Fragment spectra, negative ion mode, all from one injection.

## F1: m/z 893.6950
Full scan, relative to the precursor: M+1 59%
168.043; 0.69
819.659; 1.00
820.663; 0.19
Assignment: Tentatively the lipid SM 41:0;O4 (C46H95N2O8P, [M+CH3COO]-). Confidence 0.95. It comes off at 16.4 min. Collision energy 30.
Peak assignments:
  m/z 819.659 C45H92N2O8P- (C3H6O2 lost)
  m/z 168.043 C4H11NO4P-

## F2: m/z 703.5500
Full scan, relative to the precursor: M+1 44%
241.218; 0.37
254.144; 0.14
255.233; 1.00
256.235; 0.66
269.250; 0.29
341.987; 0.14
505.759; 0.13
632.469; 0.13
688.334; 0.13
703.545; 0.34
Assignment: Best ion formula, uncertain: C43H75O7-. A better scan would help confirm this. It comes off at 16.4 min. Collision energy 30.

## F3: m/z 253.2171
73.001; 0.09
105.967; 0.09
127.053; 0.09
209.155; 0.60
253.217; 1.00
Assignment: Ion C16H29O2-, likely [M-H]- of C16H30O2; structure open. Confidence 0.75. The spectrum may be mixed. It comes off at 16.4 min. Collision energy 30.
Peak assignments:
  m/z 253.217 C16H29O2- precursor
  m/z 209.155 C13H21O2- (C3H8 lost)

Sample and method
Sample origin: Caenorhabditis elegans
Acquired on: Thermo Orbitrap ID-X Tribrid
Genotype: osm-8(dr170) mutant
Medium: NGM plates with OP50, 51 mM NaCl
Time: day 1 adult
Method: negative mode lipidomics, C18
Material: whole worms (day 1 adults)
Sample metadata: sample source: C.Elegans tissue
Study: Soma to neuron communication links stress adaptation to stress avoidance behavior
